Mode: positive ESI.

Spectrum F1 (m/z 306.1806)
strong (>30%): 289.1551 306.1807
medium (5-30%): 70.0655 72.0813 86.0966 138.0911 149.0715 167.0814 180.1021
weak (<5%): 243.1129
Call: Composition C16H24N3O3+; not identified further. A better scan would help confirm this. Retention time: 172 s.
Annotated peaks: 70.0655 C4H8N+ | 72.0813 C4H10N+ | 86.0966 C5H12N+ | 138.0911 C8H12NO+ | 149.0715 C8H9N2O+ | 167.0814 C8H11N2O2+ | 180.1021 C10H14NO2+ | 243.1129 C14H15N2O2+ (C2H9NO lost) | 289.1551 C16H21N2O3+ (NH3 lost) | 306.1807 C16H24N3O3+ (precursor)

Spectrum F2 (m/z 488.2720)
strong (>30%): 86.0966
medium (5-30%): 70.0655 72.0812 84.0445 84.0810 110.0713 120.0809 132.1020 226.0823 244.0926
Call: Ion formula probably C21H38N5O8+. Retention time: 166 s.
Annotated peaks: 70.0655 C4H8N+ | 72.0812 C4H10N+ | 84.0445 C4H6NO+ | 84.0810 C5H10N+ | 86.0966 C5H12N+ | 110.0713 C5H8N3+ | 120.0809 C8H10N+ | 132.1020 C6H14NO2+ | 226.0823 C9H12N3O4+ | 244.0926 C9H14N3O5+

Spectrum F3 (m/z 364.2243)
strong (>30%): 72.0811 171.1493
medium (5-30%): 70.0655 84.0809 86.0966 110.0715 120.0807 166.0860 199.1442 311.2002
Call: [M+H]+ of C19H29N3O4; probably Val-Val-Phe, CC(C)C(N)C(=O)NC(C(=O)NC(Cc1ccccc1)C(=O)O)C(C)C or a near isomer. Retention time: 166 s.
Possible structures for C19H29N3O4 [M+H]+ (probability): Val-Val-Phe, CC(C)C(N)C(=O)NC(C(=O)NC(Cc1ccccc1)C(=O)O)C(C)C: 0.74 | other: 0.26
Annotated peaks: 70.0655 C4H8N+ | 72.0811 C4H10N+ | 84.0809 C5H10N+ | 86.0966 C5H12N+ | 110.0715 C5H8N3+ | 120.0807 C8H10N+ | 166.0860 C9H12NO2+ | 171.1493 C9H19N2O+ | 199.1442 C10H19N2O2+

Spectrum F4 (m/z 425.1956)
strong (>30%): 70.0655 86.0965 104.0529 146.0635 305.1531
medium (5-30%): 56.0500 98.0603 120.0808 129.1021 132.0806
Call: By mass alone: 132.0806 C9H10N+, 129.1021 C6H13N2O+, 120.0808 C8H10N+, 98.0603 C5H8NO+, 86.0965 C5H12N+, 70.0655 C4H8N+, 56.0500 C3H6N+. Commonly read as 120.0808 (phenylalanine immonium), 86.0965 (leucine or isoleucine immonium), 70.0655 (proline immonium), though other structures fit. Ranked ion formulas (unconfirmed): C17H33N2O8S+, score 0.11. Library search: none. Retention time: 167 s.

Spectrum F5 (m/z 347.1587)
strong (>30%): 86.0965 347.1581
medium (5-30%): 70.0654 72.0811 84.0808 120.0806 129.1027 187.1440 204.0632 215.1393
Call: By mass alone: 129.1027 C6H13N2O+, 120.0806 C8H10N+, 86.0965 C5H12N+, 84.0808 C5H10N+, 72.0811 C4H10N+, 70.0654 C4H8N+. Commonly read as 120.0806 (phenylalanine immonium), 86.0965 (leucine or isoleucine immonium), 84.0808 (lysine or pipecolate immonium), though other structures fit. No formula scored well. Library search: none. Retention time: 169 s.

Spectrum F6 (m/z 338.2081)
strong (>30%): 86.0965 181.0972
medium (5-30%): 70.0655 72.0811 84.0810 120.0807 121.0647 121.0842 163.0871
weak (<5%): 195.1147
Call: By mass alone: 121.0647 C8H9O+, 120.0807 C8H10N+, 86.0965 C5H12N+, 84.0810 C5H10N+, 72.0811 C4H10N+, 70.0655 C4H8N+. Commonly read as 120.0807 (phenylalanine immonium), 86.0965 (leucine or isoleucine immonium), 70.0655 (proline immonium), though other structures fit. Ranked ion formulas (unconfirmed): C17H28N3O4+, score 0.28. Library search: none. Retention time: 169 s.

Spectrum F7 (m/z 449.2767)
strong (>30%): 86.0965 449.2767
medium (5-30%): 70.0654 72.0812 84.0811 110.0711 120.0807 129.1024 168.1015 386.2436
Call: Ion formula probably C23H37N4O5+. A better scan would help confirm this. Retention time: 172 s.
Annotated peaks: 70.0654 C4H8N+ | 72.0812 C4H10N+ | 84.0811 C5H10N+ | 86.0965 C5H12N+ | 110.0711 C5H8N3+ | 120.0807 C8H10N+ | 129.1024 C6H13N2O+ | 168.1015 C9H14NO2+ | 386.2436 C22H32N3O3+ (CH5NO2 lost) | 449.2767 C23H37N4O5+ (precursor)

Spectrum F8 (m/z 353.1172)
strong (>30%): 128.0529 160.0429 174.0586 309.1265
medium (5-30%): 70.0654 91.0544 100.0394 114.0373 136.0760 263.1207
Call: Tentatively Benzylpenicilloic acid, CC1(C)SC(C(NC(=O)Cc2ccccc2)C(=O)O)NC1C(=O)O (C16H20N2O5S, [M+H]+). Likely class: Carboxylic acids and derivatives. Retention time: 177 s.
Possible structures for C16H20N2O5S [M+H]+ (probability): Benzylpenicilloic acid, CC1(C)SC(C(NC(=O)Cc2ccccc2)C(=O)O)NC1C(=O)O: 0.69 | CC1(C)C(C(=O)O)N2C(=O)C(NC(=O)Cc3ccccc3)C2[SH]1O: 0.07 | other: 0.24
Annotated peaks: 70.0654 C4H8N+ | 91.0544 C7H7+ | 100.0394 C4H6NO2+ | 114.0373 C5H8NS+ | 128.0529 C6H10NS+ | 136.0760 C8H10NO+ | 160.0429 C6H10NO2S+ | 174.0586 C7H12NO2S+ | 263.1207 C14H19N2OS+ (C2H2O4 lost) | 309.1265 C15H21N2O3S+ (CO2 lost)

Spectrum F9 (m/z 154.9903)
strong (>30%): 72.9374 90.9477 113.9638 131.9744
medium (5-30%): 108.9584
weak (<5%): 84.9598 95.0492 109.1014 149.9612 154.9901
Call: Reads as inorganic or metal-containing ion. Retention time: 169 s.

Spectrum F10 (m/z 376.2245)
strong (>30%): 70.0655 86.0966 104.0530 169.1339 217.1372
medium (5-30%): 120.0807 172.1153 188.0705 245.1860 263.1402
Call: C20H30N3O4+; most likely C20H29N3O4 as [M+H]+. No structure assigned. Retention time: 179 s.
Annotated peaks: 70.0655 C4H8N+ | 86.0966 C5H12N+ | 120.0807 C8H10N+ | 169.1339 C9H17N2O+ | 188.0705 C11H10NO2+ | 245.1860 C12H25N2O3+ | 263.1402 C14H19N2O3+

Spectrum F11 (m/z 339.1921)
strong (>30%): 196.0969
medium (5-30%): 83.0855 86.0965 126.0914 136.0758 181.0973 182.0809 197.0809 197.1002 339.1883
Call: Ion formula probably C17H27N2O5+. This ion alone may not settle the call. Retention time: 165 s.
Annotated peaks: 83.0855 C6H11+ | 86.0965 C5H12N+ | 126.0914 C7H12NO+ | 136.0758 C8H10NO+ | 181.0973 C9H13N2O2+ | 182.0809 C9H12NO3+ | 196.0969 C10H14NO3+ | 197.0809 C10H13O4+ | 339.1883 C17H27N2O5+ (precursor)

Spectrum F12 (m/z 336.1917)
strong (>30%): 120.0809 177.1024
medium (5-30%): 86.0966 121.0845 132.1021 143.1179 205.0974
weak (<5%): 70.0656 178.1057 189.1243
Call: C17H26N3O4+; most likely C17H25N3O4 as [M+H]+. No structure assigned. Retention time: 178 s.
Possible structures for C17H25N3O4 [M+H]+ (probability): Gly-Phe-Leu, CC(C)CC(NC(=O)C(Cc1ccccc1)NC(=O)CN)C(=O)O: 0.20 | Gly-Phe-Ile, CCC(C)C(NC(=O)C(Cc1ccccc1)NC(=O)CN)C(=O)O: 0.06 | Phe-Gly-Leu, CC(C)CC(NC(=O)CNC(=O)C(N)Cc1ccccc1)C(=O)O: 0.03 | other: 0.71
Annotated peaks: 86.0966 C5H12N+ | 120.0809 C8H10N+ | 132.1021 C6H14NO2+ | 143.1179 C7H15N2O+ | 177.1024 C10H13N2O+ | 189.1243 C8H17N2O3+ | 205.0974 C11H13N2O2+

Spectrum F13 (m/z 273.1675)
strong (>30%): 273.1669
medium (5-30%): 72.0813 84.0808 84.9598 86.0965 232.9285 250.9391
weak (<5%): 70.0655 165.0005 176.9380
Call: Reads as inorganic or metal-containing ion. A better scan would help confirm this. Retention time: 171 s.

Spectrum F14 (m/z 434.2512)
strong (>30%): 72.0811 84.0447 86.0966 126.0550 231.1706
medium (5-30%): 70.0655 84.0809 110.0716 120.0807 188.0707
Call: C19H36N3O8+; most likely C19H35N3O8 as [M+H]+. No structure assigned. Retention time: 181 s.
Annotated peaks: 70.0655 C4H8N+ | 72.0811 C4H10N+ | 84.0447 C4H6NO+ | 84.0809 C5H10N+ | 86.0966 C5H12N+ | 110.0716 C5H8N3+ | 120.0807 C8H10N+ | 126.0550 C6H8NO2+ | 188.0707 C11H10NO2+ | 231.1706 C11H23N2O3+

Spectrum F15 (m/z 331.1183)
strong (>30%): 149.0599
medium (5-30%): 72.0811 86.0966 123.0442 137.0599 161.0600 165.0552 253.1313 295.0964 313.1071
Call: Losses from the precursor: H2O to 313.1071, 2 H2O to 295.0964. Ranked ion formulas (unconfirmed): C10H25N2O6P2+, score 0.89. If right, neutral C10H24N2O6P2, [M+H]+. Under C10H25N2O6P2+: assigned ions: 313.1071 C10H23N2O5P2+, 295.0964 C10H21N2O4P2+, 165.0552 C9H9O3+, 149.0599 C9H9O2+, 137.0599 C8H9O2+, 123.0442 C7H7O2+, 86.0966 C5H12N+, 72.0811 C4H10N+. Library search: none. Retention time: 178 s.

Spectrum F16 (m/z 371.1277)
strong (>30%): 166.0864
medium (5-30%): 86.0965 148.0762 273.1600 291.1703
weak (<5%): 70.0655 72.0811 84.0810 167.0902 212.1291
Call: Ion formula probably C16H23N2O6S+. This ion alone may not settle the call. Retention time: 182 s.
Annotated peaks: 70.0655 C4H8N+ | 72.0811 C4H10N+ | 84.0810 C5H10N+ | 86.0965 C5H12N+ | 148.0762 C9H10NO+ | 166.0864 C9H12NO2+ | 273.1600 C16H21N2O2+ (H2O4S lost) | 291.1703 C16H23N2O3+ (SO3 lost)

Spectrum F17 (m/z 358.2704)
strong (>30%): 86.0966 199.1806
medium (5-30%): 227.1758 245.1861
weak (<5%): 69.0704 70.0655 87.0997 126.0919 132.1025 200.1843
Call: C18H36N3O4+; most likely C18H35N3O4 as [M+H]+. No structure assigned. Retention time: 181 s.
Possible structures for C18H35N3O4 [M+H]+ (probability): Leu-leu-leu, CC(C)CC(N)C(=O)NC(CC(C)C)C(=O)NC(CC(C)C)C(=O)O: 0.15 | Ile-Ile-Ile, CCC(C)C(N)C(=O)NC(C(=O)NC(C(=O)O)C(C)CC)C(C)CC: 0.04 | other: 0.81
Annotated peaks: 86.0966 C5H12N+ | 199.1806 C11H23N2O+ | 227.1758 C12H23N2O2+ | 245.1861 C12H25N2O3+

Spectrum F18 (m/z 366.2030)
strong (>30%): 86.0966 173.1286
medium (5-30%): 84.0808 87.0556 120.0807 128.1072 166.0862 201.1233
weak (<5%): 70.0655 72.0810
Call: [M+H]+ of C18H27N3O5; a weak lead is Ser-Leu-Phe, CC(C)CC(NC(=O)C(N)CO)C(=O)NC(Cc1ccccc1)C(=O)O or something close to it. Likely class: Polypeptides. Retention time: 172 s.
Possible structures for C18H27N3O5 [M+H]+ (probability): Ser-Leu-Phe, CC(C)CC(NC(=O)C(N)CO)C(=O)NC(Cc1ccccc1)C(=O)O: 0.26 | Ser-Ile-Phe, CCC(C)C(NC(=O)C(N)CO)C(=O)NC(Cc1ccccc1)C(=O)O: 0.07 | other: 0.67
Annotated peaks: 70.0655 C4H8N+ | 84.0808 C5H10N+ | 86.0966 C5H12N+ | 87.0556 C3H7N2O+ | 120.0807 C8H10N+ | 128.1072 C7H14NO+ | 166.0862 C9H12NO2+ | 173.1286 C8H17N2O2+ | 201.1233 C9H17N2O3+

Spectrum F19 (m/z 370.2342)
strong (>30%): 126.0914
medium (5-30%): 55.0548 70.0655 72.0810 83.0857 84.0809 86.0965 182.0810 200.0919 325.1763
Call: Ion formula probably C18H32N3O5+. This ion alone may not settle the call. Retention time: 171 s.
Annotated peaks: 55.0548 C4H7+ | 70.0655 C4H8N+ | 72.0810 C4H10N+ | 83.0857 C6H11+ | 84.0809 C5H10N+ | 86.0965 C5H12N+ | 126.0914 C7H12NO+ | 182.0810 C9H12NO3+ | 200.0919 C9H14NO4+ | 325.1763 C16H25N2O5+ (C2H7N lost)

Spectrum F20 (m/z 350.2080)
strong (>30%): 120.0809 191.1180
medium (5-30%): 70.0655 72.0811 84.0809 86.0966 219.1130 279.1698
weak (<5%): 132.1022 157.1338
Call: [M+H]+ of C18H27N3O4; a weak lead is Ala-Phe-Ile, CCC(C)C(NC(=O)C(Cc1ccccc1)NC(=O)C(C)N)C(=O)O or something close to it. Retention time: 177 s.
Possible structures for C18H27N3O4 [M+H]+ (probability): Ala-Phe-Leu, CC(C)CC(NC(=O)C(Cc1ccccc1)NC(=O)C(C)N)C(=O)O: 0.16 | Ala-Phe-Ile, CCC(C)C(NC(=O)C(Cc1ccccc1)NC(=O)C(C)N)C(=O)O: 0.12 | other: 0.72
Annotated peaks: 70.0655 C4H8N+ | 72.0811 C4H10N+ | 84.0809 C5H10N+ | 86.0966 C5H12N+ | 120.0809 C8H10N+ | 132.1022 C6H14NO2+ | 157.1338 C8H17N2O+ | 191.1180 C11H15N2O+ | 219.1130 C12H15N2O2+ | 279.1698 C15H23N2O3+ (C3H5NO lost)

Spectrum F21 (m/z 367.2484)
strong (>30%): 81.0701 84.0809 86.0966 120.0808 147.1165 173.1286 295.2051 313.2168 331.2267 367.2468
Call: Losses from the precursor: 2 H2O to 331.2267, 3 H2O to 313.2168. By mass alone: 173.1286 C8H17N2O2+, 147.1165 C11H15+, 120.0808 C8H10N+, 86.0966 C5H12N+, 84.0809 C5H10N+, 81.0701 C6H9+. Commonly read as 120.0808 (phenylalanine immonium), 86.0966 (leucine or isoleucine immonium), 84.0809 (lysine or pipecolate immonium), though other structures fit. No formula scored well. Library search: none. Retention time: 170 s.

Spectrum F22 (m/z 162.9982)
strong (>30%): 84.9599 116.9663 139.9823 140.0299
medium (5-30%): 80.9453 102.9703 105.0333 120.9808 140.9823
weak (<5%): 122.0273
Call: Reads as inorganic or metal-containing ion. A better scan would help confirm this. Retention time: 165 s.

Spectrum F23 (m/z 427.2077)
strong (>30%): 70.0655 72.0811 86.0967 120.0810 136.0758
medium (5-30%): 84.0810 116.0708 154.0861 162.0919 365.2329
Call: C20H31N2O8+; most likely C20H30N2O8 as [M+H]+. No structure assigned. A better scan would help confirm this. Retention time: 179 s.
Possible structures for C20H30N2O8 [M+H]+ (probability): CC(C)C(NC(=O)C(Cc1ccccc1)NC1OC(CO)C(O)C(O)C1O)C(=O)O (in silico): 0.11 | other: 0.89
Annotated peaks: 70.0655 C4H8N+ | 72.0811 C4H10N+ | 84.0810 C5H10N+ | 86.0967 C5H12N+ | 116.0708 C5H10NO2+ | 120.0810 C8H10N+ | 136.0758 C8H10NO+ | 154.0861 C8H12NO2+ | 162.0919 C10H12NO+

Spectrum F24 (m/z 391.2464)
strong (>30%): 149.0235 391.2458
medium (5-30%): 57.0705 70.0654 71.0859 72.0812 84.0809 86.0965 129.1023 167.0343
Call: By mass alone: 129.1023 C6H13N2O+, 86.0965 C5H12N+, 84.0809 C5H10N+, 72.0812 C4H10N+, 71.0859 C5H11+, 70.0654 C4H8N+, 57.0705 C4H9+. Commonly read as 86.0965 (leucine or isoleucine immonium), though other structures fit. No formula scored well. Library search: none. Retention time: 166 s.

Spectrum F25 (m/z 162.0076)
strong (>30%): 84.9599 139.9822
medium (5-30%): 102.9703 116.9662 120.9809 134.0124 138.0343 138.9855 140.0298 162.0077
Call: Reads as inorganic or metal-containing ion. Retention time: 171 s.

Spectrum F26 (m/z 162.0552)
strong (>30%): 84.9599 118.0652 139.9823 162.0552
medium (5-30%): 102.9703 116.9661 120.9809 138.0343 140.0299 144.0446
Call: [M+H]+ of C9H7NO2; a weak lead is Indole-3-carboxylic acid, O=C(O)c1c[nH]c2ccccc12 or something close to it. Likely class: Indoles and derivatives. Retention time: 175 s.
Possible structures for C9H7NO2 [M+H]+ (probability): Indole-3-carboxylic acid, O=C(O)c1c[nH]c2ccccc12: 0.49 | other: 0.51
Annotated peaks: 118.0652 C8H8N+ (CO2 lost) | 144.0446 C9H6NO+ (H2O lost) | 162.0552 C9H8NO2+ (precursor)

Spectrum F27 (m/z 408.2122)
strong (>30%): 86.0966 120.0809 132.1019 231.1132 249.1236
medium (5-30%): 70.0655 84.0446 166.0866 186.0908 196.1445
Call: [M+H]+ of C20H29N3O6; a weak lead is Glu-Ile-Phe, CCC(C)C(NC(=O)C(N)CCC(=O)O)C(=O)NC(Cc1ccccc1)C(=O)O or something close to it. Retention time: 174 s.
Possible structures for C20H29N3O6 [M+H]+ (probability): Glu-Phe-Ile, CCC(C)C(NC(=O)C(Cc1ccccc1)NC(=O)C(N)CCC(=O)O)C(=O)O: 0.10 | Glu-Ile-Phe, CCC(C)C(NC(=O)C(N)CCC(=O)O)C(=O)NC(Cc1ccccc1)C(=O)O: 0.07 | other: 0.83
Annotated peaks: 70.0655 C4H8N+ | 84.0446 C4H6NO+ | 86.0966 C5H12N+ | 120.0809 C8H10N+ | 132.1019 C6H14NO2+ | 166.0866 C9H12NO2+ | 186.0908 C12H12NO+ | 196.1445 C10H18N3O+ | 231.1132 C13H15N2O2+ | 249.1236 C13H17N2O3+

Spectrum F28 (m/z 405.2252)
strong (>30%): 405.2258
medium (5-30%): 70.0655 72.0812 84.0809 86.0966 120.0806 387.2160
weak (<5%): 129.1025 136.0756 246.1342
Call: Losses from the precursor: H2O to 387.2160. By mass alone: 136.0756 C8H10NO+, 129.1025 C6H13N2O+, 120.0806 C8H10N+, 86.0966 C5H12N+, 84.0809 C5H10N+, 72.0812 C4H10N+, 70.0655 C4H8N+. Commonly read as 120.0806 (phenylalanine immonium), 86.0966 (leucine or isoleucine immonium), 84.0809 (lysine or pipecolate immonium), though other structures fit. No formula scored well. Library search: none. Retention time: 175 s.

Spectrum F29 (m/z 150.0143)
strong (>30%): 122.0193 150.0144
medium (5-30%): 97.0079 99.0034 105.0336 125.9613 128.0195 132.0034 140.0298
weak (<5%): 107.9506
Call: Losses from the precursor: H2O to 132.0034, CO to 122.0193. No formula scored well. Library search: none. Retention time: 170 s.

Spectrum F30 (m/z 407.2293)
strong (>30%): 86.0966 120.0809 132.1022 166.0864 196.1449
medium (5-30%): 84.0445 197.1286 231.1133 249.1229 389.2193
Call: [M+H]+ of C20H30N4O5; a weak lead is Gln-Leu-Phe, CC(C)CC(NC(=O)C(N)CCC(N)=O)C(=O)NC(Cc1ccccc1)C(=O)O or something close to it. Likely class: Polypeptides. Retention time: 174 s.
Annotated peaks: 84.0445 C4H6NO+ | 86.0966 C5H12N+ | 120.0809 C8H10N+ | 132.1022 C6H14NO2+ | 166.0864 C9H12NO2+ | 196.1449 C10H18N3O+ | 197.1286 C10H17N2O2+ | 231.1133 C13H15N2O2+ | 249.1229 C13H17N2O3+ | 389.2193 C20H29N4O4+ (H2O lost)

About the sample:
Source: Rattus norvegicus
MS platform: maXis
Method: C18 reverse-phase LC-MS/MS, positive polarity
Material: feces
Title: MJ2.1 Metaboloties - C18-LC-MS/MS - Positive polarity
